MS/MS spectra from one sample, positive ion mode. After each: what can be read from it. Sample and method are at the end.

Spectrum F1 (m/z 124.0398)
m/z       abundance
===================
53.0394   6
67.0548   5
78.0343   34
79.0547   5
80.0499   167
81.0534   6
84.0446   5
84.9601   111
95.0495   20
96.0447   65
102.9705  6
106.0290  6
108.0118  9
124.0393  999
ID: Likely nicotinic acid, O=C(O)c1cccnc1 or a close isomer (C6H5NO2, [M+H]+). (p = 0.72). tR 1.4 min.
Structure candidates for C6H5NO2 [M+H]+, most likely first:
46% nicotinic acid, O=C(O)c1cccnc1
54% not listed
Peak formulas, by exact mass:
78.0343 = C5H4N+ loss of CH2O2
80.0499 = C5H6N+ loss of CO2
96.0447 = C5H6NO+ loss of CO
124.0393 = C6H6NO2+ precursor

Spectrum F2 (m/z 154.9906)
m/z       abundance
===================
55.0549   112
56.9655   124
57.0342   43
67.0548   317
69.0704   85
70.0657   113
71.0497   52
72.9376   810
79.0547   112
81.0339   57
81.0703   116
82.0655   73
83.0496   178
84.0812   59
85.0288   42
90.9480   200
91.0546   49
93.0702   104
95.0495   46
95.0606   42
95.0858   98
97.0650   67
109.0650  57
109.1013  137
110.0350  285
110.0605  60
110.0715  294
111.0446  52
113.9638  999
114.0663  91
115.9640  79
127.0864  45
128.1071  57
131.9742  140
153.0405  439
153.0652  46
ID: Reads as iron adduct ion (FeC4H7N2O+). (p = 0.94). tR 1.3 min.

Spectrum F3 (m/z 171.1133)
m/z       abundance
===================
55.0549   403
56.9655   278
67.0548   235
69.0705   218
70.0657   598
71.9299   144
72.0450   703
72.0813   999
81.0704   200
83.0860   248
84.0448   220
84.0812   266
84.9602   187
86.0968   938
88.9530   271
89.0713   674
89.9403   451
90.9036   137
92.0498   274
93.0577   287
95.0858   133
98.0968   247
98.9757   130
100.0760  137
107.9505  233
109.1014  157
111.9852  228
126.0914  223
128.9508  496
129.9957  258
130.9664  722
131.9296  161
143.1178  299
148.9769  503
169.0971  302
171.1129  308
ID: Ion formula probably C8H15N2O2+. (p = 0.68). tR 1.4 min.
Structure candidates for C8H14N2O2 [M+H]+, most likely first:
12% 2-methyl-5-propan-2-yl-2,5-dihydropyrazine-3,6-diol, CC1N=C(O)C(C(C)C)N=C1O
88% not listed
Peak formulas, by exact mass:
55.0549 = C4H7+ loss of C4H8N2O2
67.0548 = C5H7+ loss of C3H8N2O2
69.0705 = C5H9+ loss of C3H6N2O2
70.0657 = C4H8N+ loss of C4H7NO2
72.0450 = C3H6NO+ loss of C5H9NO
72.0813 = C4H10N+ loss of C4H5NO2
81.0704 = C6H9+ loss of C2H6N2O2
83.0860 = C6H11+ loss of C2H4N2O2
84.0448 = C4H6NO+ loss of C4H9NO
84.0812 = C5H10N+ loss of C3H5NO2
86.0968 = C5H12N+ loss of C3H3NO2
89.0713 = C3H9N2O+ loss of C5H6O
92.0498 = C6H6N+ loss of C2H9NO2
93.0577 = C6H7N+•
95.0858 = C7H11+ loss of CH4N2O2
98.0968 = C6H12N+ loss of C2H3NO2
100.0760 = C5H10NO+ loss of C3H5NO
126.0914 = C7H12NO+ loss of CH3NO
143.1178 = C7H15N2O+ loss of CO
171.1129 = C8H15N2O2+ precursor

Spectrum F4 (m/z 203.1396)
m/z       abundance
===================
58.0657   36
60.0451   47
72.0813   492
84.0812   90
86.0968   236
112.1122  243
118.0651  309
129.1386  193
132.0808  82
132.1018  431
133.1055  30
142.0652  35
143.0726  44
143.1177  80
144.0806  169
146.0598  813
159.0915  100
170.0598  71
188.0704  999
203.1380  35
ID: Ion formula probably C9H19N2O3+. Some main peaks are unassigned, so the spectrum may be mixed. tR 1.3 min.

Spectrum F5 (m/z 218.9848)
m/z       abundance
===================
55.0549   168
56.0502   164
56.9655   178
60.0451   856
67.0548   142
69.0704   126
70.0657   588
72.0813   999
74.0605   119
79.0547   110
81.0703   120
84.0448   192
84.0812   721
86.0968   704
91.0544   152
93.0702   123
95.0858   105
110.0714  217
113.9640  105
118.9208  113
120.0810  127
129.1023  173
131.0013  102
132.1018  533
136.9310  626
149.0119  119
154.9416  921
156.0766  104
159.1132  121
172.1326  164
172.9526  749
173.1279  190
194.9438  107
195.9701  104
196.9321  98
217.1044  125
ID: Reads as inorganic or metal-containing ion. A better scan would help confirm this. (p = 0.78). tR 1.5 min.

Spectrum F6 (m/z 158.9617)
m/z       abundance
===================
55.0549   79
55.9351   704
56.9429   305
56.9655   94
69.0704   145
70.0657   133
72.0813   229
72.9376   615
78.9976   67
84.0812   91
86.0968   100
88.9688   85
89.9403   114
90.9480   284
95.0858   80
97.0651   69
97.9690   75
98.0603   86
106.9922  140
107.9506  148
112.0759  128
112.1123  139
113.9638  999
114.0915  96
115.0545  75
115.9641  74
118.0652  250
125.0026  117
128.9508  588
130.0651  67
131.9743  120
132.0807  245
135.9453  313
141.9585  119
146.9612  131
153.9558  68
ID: Reads as inorganic or metal-containing ion. (p = 0.80). tR 1.4 min.

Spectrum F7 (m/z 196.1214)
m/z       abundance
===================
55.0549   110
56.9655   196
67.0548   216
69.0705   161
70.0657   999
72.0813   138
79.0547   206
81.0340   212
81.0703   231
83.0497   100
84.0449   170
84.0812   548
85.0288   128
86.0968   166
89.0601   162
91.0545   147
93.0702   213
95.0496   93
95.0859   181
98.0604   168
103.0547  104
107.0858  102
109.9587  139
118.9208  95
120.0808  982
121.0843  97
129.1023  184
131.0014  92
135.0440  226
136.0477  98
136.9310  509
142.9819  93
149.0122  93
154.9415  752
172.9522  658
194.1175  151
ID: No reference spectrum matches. No confident formula. Low-mass fragments fit 120.0808 C8H10N+, 86.0968 C5H12N+, 72.0813 C4H10N+. Often a marker: 120.0808 (phenylalanine immonium), 86.0968 (leucine or isoleucine immonium); isomers are possible. tR 1.4 min.

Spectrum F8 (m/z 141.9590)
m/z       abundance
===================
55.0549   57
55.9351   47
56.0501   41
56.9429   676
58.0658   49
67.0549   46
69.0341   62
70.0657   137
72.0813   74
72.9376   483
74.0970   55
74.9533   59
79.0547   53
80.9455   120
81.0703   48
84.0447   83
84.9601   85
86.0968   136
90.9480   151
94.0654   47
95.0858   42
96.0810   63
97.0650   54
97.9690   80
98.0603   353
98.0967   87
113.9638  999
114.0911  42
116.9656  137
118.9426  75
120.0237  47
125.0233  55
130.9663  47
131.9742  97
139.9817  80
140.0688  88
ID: Reads as iron adduct ion (FeC3H4NO2+). (p = 0.97). tR 1.4 min.

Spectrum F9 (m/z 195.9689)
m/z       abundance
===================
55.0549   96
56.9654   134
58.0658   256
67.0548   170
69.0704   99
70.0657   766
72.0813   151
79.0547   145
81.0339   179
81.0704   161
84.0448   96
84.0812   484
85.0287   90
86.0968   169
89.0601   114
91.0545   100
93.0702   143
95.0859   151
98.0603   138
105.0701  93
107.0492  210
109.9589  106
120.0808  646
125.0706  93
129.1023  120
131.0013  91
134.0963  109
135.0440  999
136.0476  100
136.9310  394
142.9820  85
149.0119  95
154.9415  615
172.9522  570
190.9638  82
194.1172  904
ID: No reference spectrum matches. No confident formula. tR 1.3 min.

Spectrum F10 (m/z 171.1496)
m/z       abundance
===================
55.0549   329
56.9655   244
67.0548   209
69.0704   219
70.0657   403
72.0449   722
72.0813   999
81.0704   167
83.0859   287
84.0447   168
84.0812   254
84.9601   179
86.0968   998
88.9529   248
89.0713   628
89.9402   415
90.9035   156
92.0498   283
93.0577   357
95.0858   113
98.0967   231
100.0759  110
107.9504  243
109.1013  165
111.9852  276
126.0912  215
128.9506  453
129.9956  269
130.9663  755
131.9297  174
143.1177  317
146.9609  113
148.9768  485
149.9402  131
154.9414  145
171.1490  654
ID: Likely formula C9H18N2O ([M+H]+, ion C9H19N2O+). A better scan would help confirm this. (p = 0.70). tR 1.4 min.
Peak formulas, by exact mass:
55.0549 = C4H7+ loss of C5H12N2O
67.0548 = C5H7+ loss of C4H12N2O
69.0704 = C5H9+ loss of C4H10N2O
70.0657 = C4H8N+ loss of C5H11NO
72.0449 = C3H6NO+ loss of C6H13N
72.0813 = C4H10N+ loss of C5H9NO
81.0704 = C6H9+ loss of C3H10N2O
83.0859 = C6H11+ loss of C3H8N2O
84.0447 = C4H6NO+ loss of C5H13N
84.0812 = C5H10N+ loss of C4H9NO
86.0968 = C5H12N+ loss of C4H7NO
89.0713 = C3H9N2O+ loss of C6H10
92.0498 = C6H6N+ loss of C3H13NO
93.0577 = C6H7N+•
95.0858 = C7H11+ loss of C2H8N2O
98.0967 = C6H12N+ loss of C3H7NO
100.0759 = C5H10NO+ loss of C4H9N
109.1013 = C8H13+ loss of CH6N2O
126.0912 = C7H12NO+ loss of C2H7N
143.1177 = C7H15N2O+ loss of C2H4
171.1490 = C9H19N2O+ precursor

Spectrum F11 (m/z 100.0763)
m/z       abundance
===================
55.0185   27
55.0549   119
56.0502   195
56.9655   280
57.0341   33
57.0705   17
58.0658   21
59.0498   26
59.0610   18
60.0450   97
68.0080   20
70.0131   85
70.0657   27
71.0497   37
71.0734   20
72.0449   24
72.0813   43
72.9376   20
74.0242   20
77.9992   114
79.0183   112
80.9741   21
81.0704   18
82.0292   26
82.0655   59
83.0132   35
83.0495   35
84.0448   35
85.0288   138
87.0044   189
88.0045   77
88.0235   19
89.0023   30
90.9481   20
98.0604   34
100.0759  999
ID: Likely formula C5H9NO ([M+H]+, ion C5H10NO+). tR 1.3 min.

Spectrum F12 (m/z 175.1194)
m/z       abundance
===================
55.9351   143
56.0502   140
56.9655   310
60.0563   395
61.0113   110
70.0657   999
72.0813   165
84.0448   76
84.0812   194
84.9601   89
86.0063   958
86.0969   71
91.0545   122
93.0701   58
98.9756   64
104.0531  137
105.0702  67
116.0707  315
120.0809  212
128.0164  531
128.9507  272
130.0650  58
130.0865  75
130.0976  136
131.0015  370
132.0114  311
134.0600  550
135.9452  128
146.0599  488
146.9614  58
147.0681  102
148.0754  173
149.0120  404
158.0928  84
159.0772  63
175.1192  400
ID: Tentatively Arginine, NC(N)=NCCCC(N)C(=O)O (C6H14N4O2, [M+H]+). Some main peaks are unassigned, so the spectrum may be mixed. tR 1.4 min.

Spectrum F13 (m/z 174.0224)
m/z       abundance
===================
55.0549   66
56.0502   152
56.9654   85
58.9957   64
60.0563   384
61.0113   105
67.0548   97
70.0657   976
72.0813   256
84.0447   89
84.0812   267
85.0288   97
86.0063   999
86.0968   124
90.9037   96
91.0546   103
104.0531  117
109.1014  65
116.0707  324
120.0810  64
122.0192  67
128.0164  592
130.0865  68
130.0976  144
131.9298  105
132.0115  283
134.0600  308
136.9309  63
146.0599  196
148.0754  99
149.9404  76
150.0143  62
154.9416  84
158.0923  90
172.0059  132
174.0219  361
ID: Ion formula probably C6H8NO3S+. A better scan would help confirm this. (p = 0.54). tR 1.4 min.
Structure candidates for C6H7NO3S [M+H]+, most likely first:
8% 7-oxo-4-thia-1-azabicyclo[3.2.0]heptane-2-carboxylic acid, O=C(O)C1CSC2CC(=O)N21
7% CC(=O)C1=NC(C(=O)O)CS1 (in silico)
85% not listed
Peak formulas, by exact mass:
55.0549 = C4H7+ loss of C2HNO3S
56.0502 = C3H6N+ loss of C3H2O3S
58.9957 = C2H3S+ loss of C4H5NO3
61.0113 = C2H5S+ loss of C4H3NO3
67.0548 = C5H7+ loss of CHNO3S
70.0657 = C4H8N+ loss of C2O3S
84.0447 = C4H6NO+ loss of C2H2O2S
85.0288 = C4H5O2+ loss of C2H3NOS
86.0063 = C3H4NS+ loss of C3H4O3
128.0164 = C5H6NOS+ loss of CH2O2
132.0115 = C4H6NO2S+ loss of C2H2O
174.0219 = C6H8NO3S+ precursor

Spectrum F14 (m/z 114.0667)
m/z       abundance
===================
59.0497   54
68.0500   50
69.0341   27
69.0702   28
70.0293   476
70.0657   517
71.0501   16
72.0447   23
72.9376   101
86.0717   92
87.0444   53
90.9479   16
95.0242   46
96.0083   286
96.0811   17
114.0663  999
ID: Ion formula probably C4H8N3O+. tR 1.3 min.

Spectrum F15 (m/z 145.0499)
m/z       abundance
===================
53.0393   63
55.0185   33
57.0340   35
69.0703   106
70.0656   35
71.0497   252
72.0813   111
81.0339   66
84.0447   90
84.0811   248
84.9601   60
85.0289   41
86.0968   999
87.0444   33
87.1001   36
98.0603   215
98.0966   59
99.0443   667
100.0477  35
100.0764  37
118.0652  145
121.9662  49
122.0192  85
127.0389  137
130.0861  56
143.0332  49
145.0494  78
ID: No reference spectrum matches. No confident formula. Mass differences fit H2O to 127.0389, CH2O2 to 99.0443, C2H2O3 to 71.0497. Low-mass fragments fit 84.0447 C4H6NO+, 81.0339 C5H5O+, 71.0497 C4H7O+, 69.0703 C5H9+, 53.0393 C4H5+. tR 1.3 min.

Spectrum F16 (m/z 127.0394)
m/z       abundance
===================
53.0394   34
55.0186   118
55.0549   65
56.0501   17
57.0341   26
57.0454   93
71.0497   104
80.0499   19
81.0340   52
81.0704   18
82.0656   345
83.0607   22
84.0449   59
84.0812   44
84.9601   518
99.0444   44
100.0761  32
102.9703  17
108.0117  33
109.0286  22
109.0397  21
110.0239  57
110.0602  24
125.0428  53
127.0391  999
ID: Ion formula probably C6H7O3+. Another ion of the same compound would help confirm this. tR 1.5 min.

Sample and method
Organism: Mus musculus
Mass spectrometer: Q Exactive Plus
Time: 10 days of treatment
Intestine segment position: A
Treatment: vehicle
Material: large intestine tissue
Health: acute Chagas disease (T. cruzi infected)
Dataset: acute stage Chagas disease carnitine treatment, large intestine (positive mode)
Keywords: Chagas disease, Trypanosoma cruzi, carnitine, acute stage, benznidazole
